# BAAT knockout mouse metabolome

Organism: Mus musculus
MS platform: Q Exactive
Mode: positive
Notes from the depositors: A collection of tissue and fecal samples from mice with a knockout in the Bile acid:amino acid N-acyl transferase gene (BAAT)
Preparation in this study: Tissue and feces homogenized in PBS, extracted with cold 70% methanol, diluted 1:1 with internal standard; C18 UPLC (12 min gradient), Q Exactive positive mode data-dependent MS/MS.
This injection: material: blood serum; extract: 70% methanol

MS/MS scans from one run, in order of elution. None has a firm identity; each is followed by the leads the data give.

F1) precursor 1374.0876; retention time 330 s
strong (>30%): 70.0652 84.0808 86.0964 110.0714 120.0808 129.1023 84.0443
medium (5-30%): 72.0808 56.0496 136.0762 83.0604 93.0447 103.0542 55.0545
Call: Small ions: 136.0762 C8H10NO+, 129.1023 C6H13N2O+, 110.0714 C5H8N3+, 103.0542 C8H7+, 93.0447 C5H5N2+, 86.0964 C5H12N+, 84.0808 C5H10N+, 84.0443 C4H6NO+, 83.0604 C4H7N2+, 72.0808 C4H10N+, 70.0652 C4H8N+, 56.0496 C3H6N+, 55.0545 C4H7+.

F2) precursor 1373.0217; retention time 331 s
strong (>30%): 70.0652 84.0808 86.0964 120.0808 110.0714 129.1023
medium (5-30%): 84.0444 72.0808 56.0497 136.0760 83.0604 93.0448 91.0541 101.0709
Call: Small ions: 136.0760 C8H10NO+, 129.1023 C6H13N2O+, 110.0714 C5H8N3+, 101.0709 C4H9N2O+, 93.0448 C5H5N2+, 91.0541 C7H7+, 86.0964 C5H12N+, 84.0808 C5H10N+, 84.0444 C4H6NO+, 83.0604 C4H7N2+, 72.0808 C4H10N+, 70.0652 C4H8N+, 56.0497 C3H6N+.

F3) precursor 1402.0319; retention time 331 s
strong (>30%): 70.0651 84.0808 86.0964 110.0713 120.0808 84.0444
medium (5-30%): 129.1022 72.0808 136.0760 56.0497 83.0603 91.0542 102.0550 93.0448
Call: Small ions: 136.0760 C8H10NO+, 129.1022 C6H13N2O+, 110.0713 C5H8N3+, 102.0550 C4H8NO2+, 93.0448 C5H5N2+, 91.0542 C7H7+, 86.0964 C5H12N+, 84.0808 C5H10N+, 84.0444 C4H6NO+, 83.0603 C4H7N2+, 72.0808 C4H10N+, 70.0651 C4H8N+, 56.0497 C3H6N+.

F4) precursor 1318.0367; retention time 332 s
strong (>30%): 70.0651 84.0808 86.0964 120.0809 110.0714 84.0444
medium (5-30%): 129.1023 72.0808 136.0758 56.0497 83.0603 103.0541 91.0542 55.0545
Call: Small ions: 136.0758 C8H10NO+, 129.1023 C6H13N2O+, 110.0714 C5H8N3+, 103.0541 C8H7+, 91.0542 C7H7+, 86.0964 C5H12N+, 84.0808 C5H10N+, 84.0444 C4H6NO+, 83.0603 C4H7N2+, 72.0808 C4H10N+, 70.0651 C4H8N+, 56.0497 C3H6N+, 55.0545 C4H7+.

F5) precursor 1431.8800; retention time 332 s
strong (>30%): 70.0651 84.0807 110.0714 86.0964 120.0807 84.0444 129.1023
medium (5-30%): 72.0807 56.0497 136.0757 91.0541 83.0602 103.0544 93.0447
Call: Small ions: 136.0757 C8H10NO+, 129.1023 C6H13N2O+, 110.0714 C5H8N3+, 103.0544 C8H7+, 93.0447 C5H5N2+, 91.0541 C7H7+, 86.0964 C5H12N+, 84.0807 C5H10N+, 84.0444 C4H6NO+, 83.0602 C4H7N2+, 72.0807 C4H10N+, 70.0651 C4H8N+, 56.0497 C3H6N+.

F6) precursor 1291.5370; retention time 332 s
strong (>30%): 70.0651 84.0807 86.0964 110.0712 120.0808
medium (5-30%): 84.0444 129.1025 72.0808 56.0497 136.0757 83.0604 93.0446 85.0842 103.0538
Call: Small ions: 136.0757 C8H10NO+, 129.1025 C6H13N2O+, 110.0712 C5H8N3+, 103.0538 C8H7+, 93.0446 C5H5N2+, 86.0964 C5H12N+, 84.0807 C5H10N+, 84.0444 C4H6NO+, 83.0604 C4H7N2+, 72.0808 C4H10N+, 70.0651 C4H8N+, 56.0497 C3H6N+.

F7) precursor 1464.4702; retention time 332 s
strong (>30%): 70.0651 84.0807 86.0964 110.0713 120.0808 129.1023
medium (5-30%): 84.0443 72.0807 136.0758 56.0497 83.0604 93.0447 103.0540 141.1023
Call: Small ions: 141.1023 C7H13N2O+, 136.0758 C8H10NO+, 129.1023 C6H13N2O+, 110.0713 C5H8N3+, 103.0540 C8H7+, 93.0447 C5H5N2+, 86.0964 C5H12N+, 84.0807 C5H10N+, 84.0443 C4H6NO+, 83.0604 C4H7N2+, 72.0807 C4H10N+, 70.0651 C4H8N+, 56.0497 C3H6N+.

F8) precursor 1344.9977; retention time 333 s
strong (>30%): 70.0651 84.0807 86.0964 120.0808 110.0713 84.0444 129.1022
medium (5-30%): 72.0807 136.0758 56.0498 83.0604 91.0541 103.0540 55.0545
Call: Small ions: 136.0758 C8H10NO+, 129.1022 C6H13N2O+, 110.0713 C5H8N3+, 103.0540 C8H7+, 91.0541 C7H7+, 86.0964 C5H12N+, 84.0807 C5H10N+, 84.0444 C4H6NO+, 83.0604 C4H7N2+, 72.0807 C4H10N+, 70.0651 C4H8N+, 56.0498 C3H6N+, 55.0545 C4H7+.

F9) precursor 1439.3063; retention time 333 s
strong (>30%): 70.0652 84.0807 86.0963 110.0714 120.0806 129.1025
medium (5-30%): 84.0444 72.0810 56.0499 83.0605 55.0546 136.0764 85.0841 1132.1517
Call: Small ions: 129.1025 C6H13N2O+, 110.0714 C5H8N3+, 86.0963 C5H12N+, 84.0807 C5H10N+, 84.0444 C4H6NO+, 83.0605 C4H7N2+, 72.0810 C4H10N+, 70.0652 C4H8N+, 56.0499 C3H6N+, 55.0546 C4H7+.

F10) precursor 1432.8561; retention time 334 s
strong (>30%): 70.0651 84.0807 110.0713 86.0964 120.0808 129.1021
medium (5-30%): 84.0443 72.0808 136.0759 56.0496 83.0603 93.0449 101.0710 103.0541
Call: Small ions: 136.0759 C8H10NO+, 129.1021 C6H13N2O+, 110.0713 C5H8N3+, 103.0541 C8H7+, 101.0710 C4H9N2O+, 93.0449 C5H5N2+, 86.0964 C5H12N+, 84.0807 C5H10N+, 84.0443 C4H6NO+, 83.0603 C4H7N2+, 72.0808 C4H10N+, 70.0651 C4H8N+, 56.0496 C3H6N+.

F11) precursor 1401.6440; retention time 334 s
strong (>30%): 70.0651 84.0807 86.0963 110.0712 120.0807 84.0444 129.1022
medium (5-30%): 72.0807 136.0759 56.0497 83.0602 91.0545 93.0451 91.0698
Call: Small ions: 136.0759 C8H10NO+, 129.1022 C6H13N2O+, 110.0712 C5H8N3+, 93.0451 C5H5N2+, 91.0545 C7H7+, 86.0963 C5H12N+, 84.0807 C5H10N+, 84.0444 C4H6NO+, 83.0602 C4H7N2+, 72.0807 C4H10N+, 70.0651 C4H8N+, 56.0497 C3H6N+.

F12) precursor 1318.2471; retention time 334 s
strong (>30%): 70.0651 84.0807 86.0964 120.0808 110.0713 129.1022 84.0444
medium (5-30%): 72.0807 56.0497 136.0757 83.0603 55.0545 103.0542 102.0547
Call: Small ions: 136.0757 C8H10NO+, 129.1022 C6H13N2O+, 110.0713 C5H8N3+, 103.0542 C8H7+, 102.0547 C4H8NO2+, 86.0964 C5H12N+, 84.0807 C5H10N+, 84.0444 C4H6NO+, 83.0603 C4H7N2+, 72.0807 C4H10N+, 70.0651 C4H8N+, 56.0497 C3H6N+, 55.0545 C4H7+.

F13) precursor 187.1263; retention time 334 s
strong (>30%): 88.0215 [C3H6NS+] 187.1263 [C9H19N2S+ (precursor)]
medium (5-30%): 83.0854 [C6H11+] 118.9674 119.9752 55.0545 [C4H7+] 134.9620
weak (<5%): 163.9651 116.9516 117.9598 105.0480 123.0806 142.0687 135.9706
Call: [M+H]+ of C9H18N2S, probably 3-cyclohexyl-1,1-dimethylthiourea, CN(C)C(=S)NC1CCCCC1. (p = 0.74).
Candidates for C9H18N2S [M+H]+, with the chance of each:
3-cyclohexyl-1,1-dimethylthiourea, CN(C)C(=S)NC1CCCCC1 (74%)
not listed (26%)

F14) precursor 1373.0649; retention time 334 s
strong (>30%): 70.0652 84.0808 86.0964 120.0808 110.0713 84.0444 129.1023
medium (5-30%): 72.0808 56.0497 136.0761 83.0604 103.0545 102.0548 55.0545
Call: Small ions: 136.0761 C8H10NO+, 129.1023 C6H13N2O+, 110.0713 C5H8N3+, 103.0545 C8H7+, 102.0548 C4H8NO2+, 86.0964 C5H12N+, 84.0808 C5H10N+, 84.0444 C4H6NO+, 83.0604 C4H7N2+, 72.0808 C4H10N+, 70.0652 C4H8N+, 56.0497 C3H6N+, 55.0545 C4H7+.

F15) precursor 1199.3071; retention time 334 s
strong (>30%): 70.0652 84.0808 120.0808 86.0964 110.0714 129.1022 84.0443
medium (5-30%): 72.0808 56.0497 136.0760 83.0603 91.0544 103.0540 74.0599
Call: Small ions: 136.0760 C8H10NO+, 129.1022 C6H13N2O+, 110.0714 C5H8N3+, 103.0540 C8H7+, 91.0544 C7H7+, 86.0964 C5H12N+, 84.0808 C5H10N+, 84.0443 C4H6NO+, 83.0603 C4H7N2+, 74.0599 C3H8NO+, 72.0808 C4H10N+, 70.0652 C4H8N+, 56.0497 C3H6N+.

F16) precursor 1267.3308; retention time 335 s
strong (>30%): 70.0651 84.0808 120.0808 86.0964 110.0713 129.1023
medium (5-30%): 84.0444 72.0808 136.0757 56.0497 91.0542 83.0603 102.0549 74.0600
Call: Small ions: 136.0757 C8H10NO+, 129.1023 C6H13N2O+, 110.0713 C5H8N3+, 102.0549 C4H8NO2+, 91.0542 C7H7+, 86.0964 C5H12N+, 84.0808 C5H10N+, 84.0444 C4H6NO+, 83.0603 C4H7N2+, 74.0600 C3H8NO+, 72.0808 C4H10N+, 70.0651 C4H8N+, 56.0497 C3H6N+.

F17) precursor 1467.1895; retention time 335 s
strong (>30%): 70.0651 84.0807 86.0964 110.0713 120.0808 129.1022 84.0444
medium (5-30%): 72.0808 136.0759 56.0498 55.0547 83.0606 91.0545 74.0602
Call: Small ions: 136.0759 C8H10NO+, 129.1022 C6H13N2O+, 110.0713 C5H8N3+, 91.0545 C7H7+, 86.0964 C5H12N+, 84.0807 C5H10N+, 84.0444 C4H6NO+, 83.0606 C4H7N2+, 74.0602 C3H8NO+, 72.0808 C4H10N+, 70.0651 C4H8N+, 56.0498 C3H6N+, 55.0547 C4H7+.

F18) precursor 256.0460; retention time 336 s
strong (>30%): 194.0094 [C9H8NS2+]
medium (5-30%): 256.0459 [C11H14NO2S2+ (precursor)] 165.9780 [C7H4NS2+] 136.0217 [C7H6NS+]
weak (<5%): 150.9688 167.9935 [C7H6NS2+] 191.9715 132.9582 91.0699
Call: [M+H]+ of C11H13NO2S2, probably 2-[2-(1,3-benzothiazol-2-ylsulfanyl)ethoxy]ethanol, OCCOCCSc1nc2ccccc2s1. Class: Benzothiazoles. (p = 0.79).
Candidates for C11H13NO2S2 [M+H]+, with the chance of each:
2-[2-(1,3-benzothiazol-2-ylsulfanyl)ethoxy]ethanol, OCCOCCSc1nc2ccccc2s1 (79%)
not listed (21%)

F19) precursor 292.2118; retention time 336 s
strong (>30%): 257.1746 [C14H25O4+] 189.1122 [C9H17O4+] 97.1012 [C7H13+] 125.0962 [C8H13O+]
medium (5-30%): 69.0699 [C5H9+] 55.0545 [C4H7+] 83.0855 [C6H11+] 107.0856 [C8H11+] 275.1857 [C14H27O5+] 67.0544 [C5H7+] 81.0700 [C6H9+]
weak (<5%): 171.1021 79.0541 69.0334
Call: [M+NH4]+ of C14H26O5; best candidate, uncertain: neopentyl glycol azelate, CC(C)(CO)COC(=O)CCCCCCCC(=O)O. (p = 0.53).
Candidates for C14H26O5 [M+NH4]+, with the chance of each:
neopentyl glycol azelate, CC(C)(CO)COC(=O)CCCCCCCC(=O)O (53%)
9-(5-hydroxypentoxy)-9-oxononanoic acid, O=C(O)CCCCCCCC(=O)OCCCCCO (4%)
not listed (43%)

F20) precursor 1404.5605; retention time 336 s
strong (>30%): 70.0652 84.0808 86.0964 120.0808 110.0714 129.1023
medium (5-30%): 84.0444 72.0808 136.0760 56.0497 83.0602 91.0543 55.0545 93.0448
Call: Small ions: 136.0760 C8H10NO+, 129.1023 C6H13N2O+, 110.0714 C5H8N3+, 93.0448 C5H5N2+, 91.0543 C7H7+, 86.0964 C5H12N+, 84.0808 C5H10N+, 84.0444 C4H6NO+, 83.0602 C4H7N2+, 72.0808 C4H10N+, 70.0652 C4H8N+, 56.0497 C3H6N+, 55.0545 C4H7+.

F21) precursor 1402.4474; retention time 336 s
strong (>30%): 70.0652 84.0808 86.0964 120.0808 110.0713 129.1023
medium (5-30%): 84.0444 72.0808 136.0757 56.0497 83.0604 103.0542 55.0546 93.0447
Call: Small ions: 136.0757 C8H10NO+, 129.1023 C6H13N2O+, 110.0713 C5H8N3+, 103.0542 C8H7+, 93.0447 C5H5N2+, 86.0964 C5H12N+, 84.0808 C5H10N+, 84.0444 C4H6NO+, 83.0604 C4H7N2+, 72.0808 C4H10N+, 70.0652 C4H8N+, 56.0497 C3H6N+, 55.0546 C4H7+.

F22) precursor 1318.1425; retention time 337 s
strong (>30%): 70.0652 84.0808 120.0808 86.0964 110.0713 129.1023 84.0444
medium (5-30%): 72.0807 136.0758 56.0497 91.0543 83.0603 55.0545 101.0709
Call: Small ions: 136.0758 C8H10NO+, 129.1023 C6H13N2O+, 110.0713 C5H8N3+, 101.0709 C4H9N2O+, 91.0543 C7H7+, 86.0964 C5H12N+, 84.0808 C5H10N+, 84.0444 C4H6NO+, 83.0603 C4H7N2+, 72.0807 C4H10N+, 70.0652 C4H8N+, 56.0497 C3H6N+, 55.0545 C4H7+.

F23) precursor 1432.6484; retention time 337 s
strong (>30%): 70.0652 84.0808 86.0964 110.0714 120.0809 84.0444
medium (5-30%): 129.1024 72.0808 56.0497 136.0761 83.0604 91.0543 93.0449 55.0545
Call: Small ions: 136.0761 C8H10NO+, 129.1024 C6H13N2O+, 110.0714 C5H8N3+, 93.0449 C5H5N2+, 91.0543 C7H7+, 86.0964 C5H12N+, 84.0808 C5H10N+, 84.0444 C4H6NO+, 83.0604 C4H7N2+, 72.0808 C4H10N+, 70.0652 C4H8N+, 56.0497 C3H6N+, 55.0545 C4H7+.

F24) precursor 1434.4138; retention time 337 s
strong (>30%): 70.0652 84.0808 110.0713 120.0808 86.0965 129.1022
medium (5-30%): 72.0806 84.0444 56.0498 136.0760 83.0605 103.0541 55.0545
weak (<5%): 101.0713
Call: Small ions: 136.0760 C8H10NO+, 129.1022 C6H13N2O+, 110.0713 C5H8N3+, 103.0541 C8H7+, 86.0965 C5H12N+, 84.0808 C5H10N+, 84.0444 C4H6NO+, 83.0605 C4H7N2+, 72.0806 C4H10N+, 70.0652 C4H8N+, 56.0498 C3H6N+, 55.0545 C4H7+.

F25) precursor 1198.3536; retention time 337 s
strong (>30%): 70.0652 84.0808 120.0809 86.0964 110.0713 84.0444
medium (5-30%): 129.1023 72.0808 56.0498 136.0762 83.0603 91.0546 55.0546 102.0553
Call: Small ions: 129.1023 C6H13N2O+, 110.0713 C5H8N3+, 102.0553 C4H8NO2+, 91.0546 C7H7+, 86.0964 C5H12N+, 84.0808 C5H10N+, 84.0444 C4H6NO+, 83.0603 C4H7N2+, 72.0808 C4H10N+, 70.0652 C4H8N+, 56.0498 C3H6N+, 55.0546 C4H7+.

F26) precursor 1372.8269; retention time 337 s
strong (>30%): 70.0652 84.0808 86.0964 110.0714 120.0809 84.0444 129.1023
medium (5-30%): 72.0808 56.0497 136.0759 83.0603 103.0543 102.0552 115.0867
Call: Small ions: 136.0759 C8H10NO+, 129.1023 C6H13N2O+, 115.0867 C5H11N2O+, 110.0714 C5H8N3+, 103.0543 C8H7+, 102.0552 C4H8NO2+, 86.0964 C5H12N+, 84.0808 C5H10N+, 84.0444 C4H6NO+, 83.0603 C4H7N2+, 72.0808 C4H10N+, 70.0652 C4H8N+, 56.0497 C3H6N+.

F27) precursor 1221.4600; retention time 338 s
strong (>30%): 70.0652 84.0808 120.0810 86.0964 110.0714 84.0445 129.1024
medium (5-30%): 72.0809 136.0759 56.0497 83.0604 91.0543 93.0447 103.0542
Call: Small ions: 136.0759 C8H10NO+, 129.1024 C6H13N2O+, 110.0714 C5H8N3+, 103.0542 C8H7+, 93.0447 C5H5N2+, 91.0543 C7H7+, 86.0964 C5H12N+, 84.0808 C5H10N+, 84.0445 C4H6NO+, 83.0604 C4H7N2+, 72.0809 C4H10N+, 70.0652 C4H8N+, 56.0497 C3H6N+.

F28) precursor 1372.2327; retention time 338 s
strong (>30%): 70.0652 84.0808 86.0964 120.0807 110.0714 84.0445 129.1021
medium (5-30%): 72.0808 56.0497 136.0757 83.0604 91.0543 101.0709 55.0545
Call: Small ions: 136.0757 C8H10NO+, 129.1021 C6H13N2O+, 110.0714 C5H8N3+, 101.0709 C4H9N2O+, 91.0543 C7H7+, 86.0964 C5H12N+, 84.0808 C5H10N+, 84.0445 C4H6NO+, 83.0604 C4H7N2+, 72.0808 C4H10N+, 70.0652 C4H8N+, 56.0497 C3H6N+, 55.0545 C4H7+.

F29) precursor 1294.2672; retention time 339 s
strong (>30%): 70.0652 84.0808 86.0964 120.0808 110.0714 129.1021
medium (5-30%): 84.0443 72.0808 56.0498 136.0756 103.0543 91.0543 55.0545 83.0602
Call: Small ions: 136.0756 C8H10NO+, 129.1021 C6H13N2O+, 110.0714 C5H8N3+, 103.0543 C8H7+, 91.0543 C7H7+, 86.0964 C5H12N+, 84.0808 C5H10N+, 84.0443 C4H6NO+, 83.0602 C4H7N2+, 72.0808 C4H10N+, 70.0652 C4H8N+, 56.0498 C3H6N+, 55.0545 C4H7+.
